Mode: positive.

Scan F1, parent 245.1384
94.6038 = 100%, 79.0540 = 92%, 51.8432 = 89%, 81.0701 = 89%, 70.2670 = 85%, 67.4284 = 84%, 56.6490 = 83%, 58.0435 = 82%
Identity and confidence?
Likely formula C12H20O5 ([M+H]+, ion C12H21O5+). Some main peaks are unassigned, so the spectrum may be mixed.

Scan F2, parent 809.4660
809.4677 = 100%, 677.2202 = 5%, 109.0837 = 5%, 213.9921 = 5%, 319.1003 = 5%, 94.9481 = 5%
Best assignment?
Composition C41H70NaO14+; not identified further. This ion alone may not settle the call.

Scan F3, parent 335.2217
105.0700 = 100% = C8H9+, 55.0543 = 93% = C4H7+, 171.1174 = 83% = C13H15+, 156.0938 = 79% = C12H12+•, 159.1170 = 79% = C12H15+, 83.0853 = 69% = C6H11+, 131.0857 = 69% = C10H11+, 91.0542 = 55% = C7H7+, 109.1011 = 38% = C8H13+, 143.0860 = 38% = C11H11+, 79.0540 = 34% = C6H7+, 117.0695 = 34% = C9H9+, 231.0307 = 32%, 119.0854 = 31% = C9H11+, 145.0651 = 29% = C10H9O+, 101.0911 = 28%
Annotation?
Likely formula C20H30O4 ([M+H]+, ion C20H31O4+).

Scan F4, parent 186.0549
89.0385 = 100% = C7H5+ (loss of C4H3NO2), 186.0550 = 93% = precursor, 117.0335 = 62% = C8H5O+ (loss of C3H3NO), 55.9344 = 52%, 158.0600 = 41% = C10H8NO+ (loss of CO), 145.0285 = 38% = C9H5O2+ (loss of C2H3N), 90.9477 = 21%, 135.0440 = 18%, 113.9636 = 16%, 130.0649 = 13% = C9H8N+ (loss of C2O2), 163.0385 = 12%, 169.9780 = 11%, 114.9718 = 9%, 136.9530 = 8%, 72.9371 = 8%, 154.9902 = 8%, 163.9400 = 8%, 108.9582 = 7%, 103.0541 = 7% = C8H7+ (loss of C3HNO2), 128.9506 = 7%, 131.9744 = 7%, 141.9830 = 7%, 118.9671 = 6%, 56.9422 = 6%, 142.9913 = 6%, 181.9505 = 6%, 119.9753 = 5%, 146.9615 = 5%, 182.9858 = 4%, 118.9432 = 4%, 158.9610 = 4%, 159.9693 = 4%
Annotation?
Best ion formula, uncertain: C11H8NO2+. This spectrum alone may not be enough to confirm it.

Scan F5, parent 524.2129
200.1075 = 100% = C13H14NO+, 158.0603 = 70% = C10H8NO+, 130.0651 = 40% = C9H8N+, 146.8158 = 25%, 471.1292 = 22%
What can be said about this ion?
Best ion formula, uncertain: C25H34NO11+.

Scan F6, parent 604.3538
87.0440 = 100% = C4H7O2+
What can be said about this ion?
Best ion formula, uncertain: C26H54NO14+. Class: Carboxylic acids and derivatives.

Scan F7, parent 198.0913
198.0921 = 100% = precursor, 180.0812 = 30% = C13H10N+ (loss of H2O), 183.0679 = 30% = C12H9NO+•, 103.9661 = 16%, 95.9013 = 14%
Identity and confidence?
Likely formula C13H11NO ([M+H]+, ion C13H12NO+).
Possible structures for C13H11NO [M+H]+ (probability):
- 4-methyl-9H-carbazol-2-ol, Cc1cc(O)cc2[nH]c3ccccc3c12: 0.35
- 3-methyl-9H-carbazol-2-ol, Cc1cc2c(cc1O)[nH]c1ccccc12: 0.10
- 5-methyl-9H-carbazol-3-ol, Cc1cccc2[nH]c3ccc(O)cc3c12: 0.09
- 1-methyl-9H-carbazol-2-ol, Cc1c(O)ccc2c1[nH]c1ccccc12: 0.04
- other: 0.42

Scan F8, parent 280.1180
177.0551 = 100% = C10H9O3+, 117.0340 = 32% = C8H5O+, 80.1135 = 23%, 121.8473 = 19%, 127.8426 = 18%, 193.7819 = 16%
Annotation?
Best ion formula, uncertain: C14H18NO5+.

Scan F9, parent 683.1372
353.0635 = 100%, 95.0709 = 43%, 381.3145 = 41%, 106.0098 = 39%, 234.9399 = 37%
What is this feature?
Best ion formula, uncertain: C34H28NaO14+.

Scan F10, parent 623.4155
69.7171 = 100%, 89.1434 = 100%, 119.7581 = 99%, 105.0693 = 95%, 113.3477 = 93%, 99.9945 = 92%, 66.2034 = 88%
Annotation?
Best ion formula, uncertain: C35H59O9+. This ion alone may not settle the call. Some main peaks are unassigned, so the spectrum may be mixed.

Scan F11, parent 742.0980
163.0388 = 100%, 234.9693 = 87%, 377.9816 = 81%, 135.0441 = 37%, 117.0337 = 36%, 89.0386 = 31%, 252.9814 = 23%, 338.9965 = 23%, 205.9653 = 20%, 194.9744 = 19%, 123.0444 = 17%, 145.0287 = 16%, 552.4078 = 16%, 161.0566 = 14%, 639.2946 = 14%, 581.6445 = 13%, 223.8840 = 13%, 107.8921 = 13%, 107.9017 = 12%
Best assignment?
Low-mass fragments fit 123.0444 C7H7O2+, 89.0386 C7H5+.

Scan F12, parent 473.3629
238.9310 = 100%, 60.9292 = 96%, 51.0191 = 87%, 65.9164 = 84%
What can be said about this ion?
Best ion formula, uncertain: C30H49O4+. Some main peaks are unassigned, so the spectrum may be mixed.

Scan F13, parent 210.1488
142.0867 = 100% = C7H12NO2+ (loss of C5H8), 57.0698 = 65% = C4H9+, 50.0389 = 25%, 74.1055 = 25%
Best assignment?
Likely formula C12H19NO2 ([M+H]+, ion C12H20NO2+).

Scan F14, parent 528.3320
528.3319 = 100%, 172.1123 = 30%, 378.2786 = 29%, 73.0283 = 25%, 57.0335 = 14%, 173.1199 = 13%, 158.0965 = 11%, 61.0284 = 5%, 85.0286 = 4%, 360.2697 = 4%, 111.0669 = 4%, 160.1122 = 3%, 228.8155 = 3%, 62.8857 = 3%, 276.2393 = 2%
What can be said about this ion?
Low-mass fragments fit 172.1123 C12H14N+, 160.1122 C11H14N+, 158.0965 C11H12N+, 111.0669 C4H7N4+, 85.0286 C4H5O2+, 73.0283 C3H5O2+, 61.0284 C2H5O2+, 57.0335 C3H5O+.

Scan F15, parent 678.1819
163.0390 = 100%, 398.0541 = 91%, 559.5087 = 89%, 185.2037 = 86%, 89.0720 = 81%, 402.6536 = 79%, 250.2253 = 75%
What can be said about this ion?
Best ion formula, uncertain: C34H32NO14+. This ion alone may not settle the call. Some main peaks are unassigned, so the spectrum may be mixed.

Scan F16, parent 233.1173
159.1172 = 100% = C12H15+ (loss of C2H2O3), 105.0701 = 36% = C8H9+, 131.0859 = 36% = C10H11+, 171.1177 = 36% = C13H15+ (loss of CH2O3)
Which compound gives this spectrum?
Likely formula C14H16O3 ([M+H]+, ion C14H17O3+).
